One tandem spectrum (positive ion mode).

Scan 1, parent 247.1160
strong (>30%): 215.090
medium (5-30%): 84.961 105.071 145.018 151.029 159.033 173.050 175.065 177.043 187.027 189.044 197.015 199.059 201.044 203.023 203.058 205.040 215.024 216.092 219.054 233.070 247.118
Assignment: Neutral losses: CH4O to 215.090. It comes off at 46 s.

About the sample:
Source: Homo sapiens
MS platform: impact
Study design: Fecal metabolomics of children and adolescents with type 1 diabetes compared with healthy controls. Stool extracts were analysed by untargeted LC-MS/MS, with solvent, resuspension and no-injection blanks and standard mixes as controls.
Method: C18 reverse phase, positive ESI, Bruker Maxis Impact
Material: feces
Clinical group: healthy
Extract: methanol-water (1:1)
Title: SEED Grants - - Fecal
Tags: GNPS, SEED Grants, Metabolomics, Fecal
